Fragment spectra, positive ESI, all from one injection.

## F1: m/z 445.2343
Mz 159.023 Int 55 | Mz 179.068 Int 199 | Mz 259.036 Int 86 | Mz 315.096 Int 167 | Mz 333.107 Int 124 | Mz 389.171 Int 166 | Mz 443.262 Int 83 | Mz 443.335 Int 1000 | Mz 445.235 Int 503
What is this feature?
Losses from the precursor: C4H8 to 389.171. Tentative composition C20H39NaO7P+. tR 10.8 min.

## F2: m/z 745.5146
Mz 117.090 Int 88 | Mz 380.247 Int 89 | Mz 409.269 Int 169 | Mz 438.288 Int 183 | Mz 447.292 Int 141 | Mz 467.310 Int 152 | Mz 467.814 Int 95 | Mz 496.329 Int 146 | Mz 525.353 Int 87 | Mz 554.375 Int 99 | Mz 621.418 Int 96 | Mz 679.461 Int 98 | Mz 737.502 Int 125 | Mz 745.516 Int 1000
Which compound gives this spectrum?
Not annotated. tR 10.4 min.

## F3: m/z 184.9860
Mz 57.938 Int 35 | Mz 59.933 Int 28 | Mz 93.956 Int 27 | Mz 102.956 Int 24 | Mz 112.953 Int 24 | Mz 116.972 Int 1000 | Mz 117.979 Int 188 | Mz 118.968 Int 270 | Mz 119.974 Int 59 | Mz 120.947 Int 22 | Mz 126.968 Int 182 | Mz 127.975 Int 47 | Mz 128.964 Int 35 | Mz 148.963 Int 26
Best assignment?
Reads as inorganic or metal-containing ion. (p = 0.80). tR 10.7 min.

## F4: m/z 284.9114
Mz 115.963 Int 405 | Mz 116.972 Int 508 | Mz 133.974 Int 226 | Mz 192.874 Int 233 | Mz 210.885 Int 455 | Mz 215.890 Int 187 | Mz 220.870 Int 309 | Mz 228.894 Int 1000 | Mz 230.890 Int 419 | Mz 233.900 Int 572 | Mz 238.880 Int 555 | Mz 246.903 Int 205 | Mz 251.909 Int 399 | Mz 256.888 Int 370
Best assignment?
Reads as inorganic or metal-containing ion. (p = 0.80). tR 11.2 min.

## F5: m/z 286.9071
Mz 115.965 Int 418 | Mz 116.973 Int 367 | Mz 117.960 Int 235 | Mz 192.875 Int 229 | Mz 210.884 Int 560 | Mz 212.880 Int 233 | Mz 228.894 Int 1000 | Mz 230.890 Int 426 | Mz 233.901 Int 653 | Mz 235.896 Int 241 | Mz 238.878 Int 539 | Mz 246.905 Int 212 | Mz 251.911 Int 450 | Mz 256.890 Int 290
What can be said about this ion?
Reads as inorganic or metal-containing ion. (p = 0.80). tR 10.7 min.

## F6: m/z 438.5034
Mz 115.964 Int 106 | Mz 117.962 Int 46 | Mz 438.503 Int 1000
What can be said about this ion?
Tentative composition C30H64N+. tR 12.0 min.

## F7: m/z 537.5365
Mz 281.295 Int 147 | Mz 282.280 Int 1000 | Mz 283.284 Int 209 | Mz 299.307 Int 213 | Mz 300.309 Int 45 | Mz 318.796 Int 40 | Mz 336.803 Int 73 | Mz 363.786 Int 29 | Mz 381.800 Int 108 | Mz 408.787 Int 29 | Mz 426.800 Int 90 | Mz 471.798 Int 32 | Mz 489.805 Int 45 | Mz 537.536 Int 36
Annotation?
Tentatively N-[2-(hexadecanoylamino)ethyl]hexadecanamide, CCCCCCCCCCCCCCCC(=O)NCCNC(=O)CCCCCCCCCCCCCCC or a related isomer (C34H68N2O2, [M+H]+). Likely class: Fatty Acyls. (p = 0.66). tR 11.3 min.
Structure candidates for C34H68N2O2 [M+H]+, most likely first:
- N-[2-(hexadecanoylamino)ethyl]hexadecanamide, CCCCCCCCCCCCCCCC(=O)NCCNC(=O)CCCCCCCCCCCCCCC 0.66
- something else 0.34

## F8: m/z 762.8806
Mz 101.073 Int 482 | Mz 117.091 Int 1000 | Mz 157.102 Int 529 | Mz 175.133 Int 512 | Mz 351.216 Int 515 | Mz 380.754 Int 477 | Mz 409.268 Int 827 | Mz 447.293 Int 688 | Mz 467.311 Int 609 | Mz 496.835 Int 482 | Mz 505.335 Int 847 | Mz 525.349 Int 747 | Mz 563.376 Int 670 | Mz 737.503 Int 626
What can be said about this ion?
Small ions: 101.073 C4H9N2O+. tR 11.4 min.

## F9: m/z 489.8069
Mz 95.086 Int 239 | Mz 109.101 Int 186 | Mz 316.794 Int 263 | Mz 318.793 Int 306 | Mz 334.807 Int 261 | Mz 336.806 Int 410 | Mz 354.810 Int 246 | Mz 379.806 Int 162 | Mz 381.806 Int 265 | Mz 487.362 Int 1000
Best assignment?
Reads as inorganic or metal-containing ion. (p = 0.80). tR 10.4 min.

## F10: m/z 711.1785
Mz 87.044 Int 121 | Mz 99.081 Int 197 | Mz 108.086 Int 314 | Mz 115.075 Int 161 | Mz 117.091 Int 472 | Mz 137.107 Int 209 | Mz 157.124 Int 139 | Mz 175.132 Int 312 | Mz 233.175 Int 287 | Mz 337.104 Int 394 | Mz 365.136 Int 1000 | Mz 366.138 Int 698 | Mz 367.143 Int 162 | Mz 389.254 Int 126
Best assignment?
Small ions: 157.124 C9H17O2+, 87.044 C4H7O2+. tR 9.4 min.

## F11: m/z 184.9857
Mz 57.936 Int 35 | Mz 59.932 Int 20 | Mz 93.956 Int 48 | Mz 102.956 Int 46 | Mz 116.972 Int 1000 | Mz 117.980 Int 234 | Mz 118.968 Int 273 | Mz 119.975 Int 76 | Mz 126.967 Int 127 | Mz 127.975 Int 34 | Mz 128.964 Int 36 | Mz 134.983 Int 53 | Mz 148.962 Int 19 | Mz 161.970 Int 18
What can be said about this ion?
Reads as inorganic or metal-containing ion. (p = 0.80). tR 11.8 min.

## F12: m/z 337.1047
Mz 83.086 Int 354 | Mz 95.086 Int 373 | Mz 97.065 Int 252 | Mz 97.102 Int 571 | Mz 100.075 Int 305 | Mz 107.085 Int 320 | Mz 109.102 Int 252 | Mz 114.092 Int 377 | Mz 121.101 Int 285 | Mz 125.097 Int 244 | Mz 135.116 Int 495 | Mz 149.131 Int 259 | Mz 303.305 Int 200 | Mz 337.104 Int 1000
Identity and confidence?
Tentative composition C18H18NaO5+. This scan alone may not settle the call. (p = 0.83). tR 9.2 min.

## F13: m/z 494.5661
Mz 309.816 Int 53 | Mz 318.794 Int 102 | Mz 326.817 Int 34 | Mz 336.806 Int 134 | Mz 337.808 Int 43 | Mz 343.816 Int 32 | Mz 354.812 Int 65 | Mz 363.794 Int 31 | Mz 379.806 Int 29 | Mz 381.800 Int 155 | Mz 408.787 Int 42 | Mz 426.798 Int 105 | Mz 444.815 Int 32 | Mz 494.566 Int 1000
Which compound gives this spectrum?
Reads as inorganic or metal-containing ion. (p = 0.80). tR 10.3 min.

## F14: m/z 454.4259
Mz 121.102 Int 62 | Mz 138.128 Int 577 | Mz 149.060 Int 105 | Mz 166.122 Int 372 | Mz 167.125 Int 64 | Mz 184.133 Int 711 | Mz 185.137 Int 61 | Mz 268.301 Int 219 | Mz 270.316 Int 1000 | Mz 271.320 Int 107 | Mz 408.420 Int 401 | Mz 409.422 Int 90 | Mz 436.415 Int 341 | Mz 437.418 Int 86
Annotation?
Losses from the precursor: H2O to 436.415, CH2O2 to 408.420. Tentatively 10-(octadecylamino)-10-oxodecanoic acid, CCCCCCCCCCCCCCCCCCNC(=O)CCCCCCCCC(=O)O or a related isomer (C28H55NO3, [M+H]+). Likely class: Fatty Acyls. (p = 0.69). tR 9.2 min.
Structure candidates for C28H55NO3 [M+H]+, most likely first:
- 10-(octadecylamino)-10-oxodecanoic acid, CCCCCCCCCCCCCCCCCCNC(=O)CCCCCCCCC(=O)O 0.69
- something else 0.31

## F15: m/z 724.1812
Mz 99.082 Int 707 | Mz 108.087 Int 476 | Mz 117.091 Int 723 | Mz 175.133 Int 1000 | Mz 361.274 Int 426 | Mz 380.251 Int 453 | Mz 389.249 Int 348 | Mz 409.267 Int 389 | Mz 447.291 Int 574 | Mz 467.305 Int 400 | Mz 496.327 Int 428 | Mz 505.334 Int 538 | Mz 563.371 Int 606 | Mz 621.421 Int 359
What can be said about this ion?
Small ions: 99.082 C6H11O+. tR 10.0 min.

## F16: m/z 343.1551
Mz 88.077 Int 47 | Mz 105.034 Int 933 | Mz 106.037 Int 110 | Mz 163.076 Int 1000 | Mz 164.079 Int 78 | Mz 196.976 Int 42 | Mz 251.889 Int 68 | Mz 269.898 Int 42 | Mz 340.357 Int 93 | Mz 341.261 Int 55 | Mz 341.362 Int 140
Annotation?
Tentatively Di(propylene glycol) dibenzoate, CC(COCC(C)OC(=O)c1ccccc1)OC(=O)c1ccccc1 or a related isomer (C20H22O5, [M+H]+). This scan alone may not settle the call. (p = 0.65). tR 9.8 min.
Structure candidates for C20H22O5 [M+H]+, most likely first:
- Di(propylene glycol) dibenzoate, CC(COCC(C)OC(=O)c1ccccc1)OC(=O)c1ccccc1 0.33
- 3-(3-benzoyloxypropoxy)propyl benzoate, O=C(OCCCOCCCOC(=O)c1ccccc1)c1ccccc1 0.15
- 2-(2-benzoyloxypropoxy)propyl benzoate, CC(COC(=O)c1ccccc1)OCC(C)OC(=O)c1ccccc1 0.09
- 3-(2-benzoyloxypropoxy)propyl benzoate, CC(COCCCOC(=O)c1ccccc1)OC(=O)c1ccccc1 0.04
- something else 0.39

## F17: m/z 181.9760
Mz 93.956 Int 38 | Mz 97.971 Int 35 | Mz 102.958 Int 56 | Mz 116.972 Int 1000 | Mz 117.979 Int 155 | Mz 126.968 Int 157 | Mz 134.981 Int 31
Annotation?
Reads as inorganic or metal-containing ion. (p = 0.80). tR 11.4 min.

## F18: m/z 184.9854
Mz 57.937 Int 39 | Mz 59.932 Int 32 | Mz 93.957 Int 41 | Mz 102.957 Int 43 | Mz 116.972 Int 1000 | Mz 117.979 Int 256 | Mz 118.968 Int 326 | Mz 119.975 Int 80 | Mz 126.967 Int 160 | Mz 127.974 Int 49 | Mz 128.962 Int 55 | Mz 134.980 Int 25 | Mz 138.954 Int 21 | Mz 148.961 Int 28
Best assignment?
Reads as inorganic or metal-containing ion. (p = 0.80). tR 11.2 min.

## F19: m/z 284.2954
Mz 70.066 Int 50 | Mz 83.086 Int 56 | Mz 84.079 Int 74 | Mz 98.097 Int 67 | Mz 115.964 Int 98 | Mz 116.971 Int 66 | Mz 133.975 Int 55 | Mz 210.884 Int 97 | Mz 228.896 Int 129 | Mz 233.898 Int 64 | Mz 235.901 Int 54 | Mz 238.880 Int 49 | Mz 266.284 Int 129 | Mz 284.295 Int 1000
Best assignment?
Losses from the precursor: H2O to 266.284. Likely formula C18H37NO ([M+H]+, ion C18H38NO+). tR 9.3 min.

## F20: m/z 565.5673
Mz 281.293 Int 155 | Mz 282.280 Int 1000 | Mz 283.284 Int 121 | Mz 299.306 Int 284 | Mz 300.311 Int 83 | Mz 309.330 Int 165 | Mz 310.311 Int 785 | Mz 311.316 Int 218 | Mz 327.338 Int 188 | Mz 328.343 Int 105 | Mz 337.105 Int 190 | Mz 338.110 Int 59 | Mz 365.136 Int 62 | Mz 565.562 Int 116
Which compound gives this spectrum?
[M+H]+ of C36H72N2O2; probably N-[2-(hexadecanoylamino)ethyl]octadecanamide, CCCCCCCCCCCCCCCCCC(=O)NCCNC(=O)CCCCCCCCCCCCCCC or a near isomer. Likely class: Fatty Acyls. (p = 0.73). tR 9.4 min.
Structure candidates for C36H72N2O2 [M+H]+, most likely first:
- N-[2-(hexadecanoylamino)ethyl]octadecanamide, CCCCCCCCCCCCCCCCCC(=O)NCCNC(=O)CCCCCCCCCCCCCCC 0.73
- something else 0.27

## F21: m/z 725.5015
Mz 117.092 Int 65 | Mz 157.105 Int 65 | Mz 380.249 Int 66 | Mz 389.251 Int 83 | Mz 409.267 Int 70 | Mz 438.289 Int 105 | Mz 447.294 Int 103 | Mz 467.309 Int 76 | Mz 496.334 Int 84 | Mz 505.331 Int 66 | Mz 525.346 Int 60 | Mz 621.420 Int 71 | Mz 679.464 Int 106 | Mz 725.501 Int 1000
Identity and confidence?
Losses from the precursor: C2H6O to 679.464. tR 9.5 min.

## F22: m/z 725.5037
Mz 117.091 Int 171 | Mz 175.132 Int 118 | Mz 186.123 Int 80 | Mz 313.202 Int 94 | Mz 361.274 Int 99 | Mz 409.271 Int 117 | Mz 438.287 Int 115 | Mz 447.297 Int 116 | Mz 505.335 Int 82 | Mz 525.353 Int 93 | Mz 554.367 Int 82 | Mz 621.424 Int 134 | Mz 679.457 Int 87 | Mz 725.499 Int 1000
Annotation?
Losses from the precursor: C2H6O to 679.457. tR 10.0 min.

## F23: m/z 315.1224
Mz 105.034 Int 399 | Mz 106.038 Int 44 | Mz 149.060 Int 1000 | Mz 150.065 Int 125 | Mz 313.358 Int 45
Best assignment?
[M+H]+ of C18H18O5; probably Diethylene glycol dibenzoate, O=C(OCCOCCOC(=O)c1ccccc1)c1ccccc1 or a near isomer. (p = 0.89). tR 9.9 min.
Structure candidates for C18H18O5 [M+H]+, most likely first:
- Diethylene glycol dibenzoate, O=C(OCCOCCOC(=O)c1ccccc1)c1ccccc1 0.42
- something else 0.58

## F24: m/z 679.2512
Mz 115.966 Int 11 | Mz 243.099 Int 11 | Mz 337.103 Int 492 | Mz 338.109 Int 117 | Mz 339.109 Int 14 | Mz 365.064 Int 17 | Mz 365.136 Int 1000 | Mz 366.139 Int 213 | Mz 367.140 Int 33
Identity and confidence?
Ranked ion formulas (unconfirmed): C33H44O13P+ (score 0.14, explains 100%). tR 12.0 min.

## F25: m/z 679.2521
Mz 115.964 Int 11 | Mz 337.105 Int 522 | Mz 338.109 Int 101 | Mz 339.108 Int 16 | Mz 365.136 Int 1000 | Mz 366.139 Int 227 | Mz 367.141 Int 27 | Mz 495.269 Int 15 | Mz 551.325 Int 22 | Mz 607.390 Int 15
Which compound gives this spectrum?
Ranked ion formulas (unconfirmed): C40H39O10+ (score 0.21, explains 89%). tR 11.4 min.

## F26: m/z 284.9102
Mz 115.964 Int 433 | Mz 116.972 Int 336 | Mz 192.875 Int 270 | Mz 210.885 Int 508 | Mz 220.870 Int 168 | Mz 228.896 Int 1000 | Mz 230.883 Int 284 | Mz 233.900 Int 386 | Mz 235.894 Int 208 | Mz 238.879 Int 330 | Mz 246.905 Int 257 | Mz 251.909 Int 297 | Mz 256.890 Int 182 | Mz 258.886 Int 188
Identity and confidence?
Reads as inorganic or metal-containing ion. (p = 0.80). tR 12.0 min.

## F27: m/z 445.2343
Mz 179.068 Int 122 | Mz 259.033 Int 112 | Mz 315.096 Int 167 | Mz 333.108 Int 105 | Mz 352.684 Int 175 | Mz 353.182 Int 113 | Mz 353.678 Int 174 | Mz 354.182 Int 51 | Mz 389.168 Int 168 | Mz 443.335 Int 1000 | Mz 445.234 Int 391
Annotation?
Tentative composition C20H39NaO7P+. tR 11.3 min.

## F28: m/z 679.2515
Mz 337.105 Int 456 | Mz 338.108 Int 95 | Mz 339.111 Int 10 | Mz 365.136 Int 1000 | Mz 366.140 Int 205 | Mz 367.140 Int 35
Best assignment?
Ranked ion formulas (unconfirmed): C40H39O10+ (score 0.18, explains 100%). tR 9.8 min.

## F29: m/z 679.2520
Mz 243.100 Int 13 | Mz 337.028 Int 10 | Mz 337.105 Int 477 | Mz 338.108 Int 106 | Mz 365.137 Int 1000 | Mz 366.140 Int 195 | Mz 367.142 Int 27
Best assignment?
Ranked ion formulas (unconfirmed): C40H39O10+ (score 0.12, explains 100%). tR 10.3 min.

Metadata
Instrument: maXis
Method: C18 RP-UPLC maXis Impact positive mode
Run type: blank
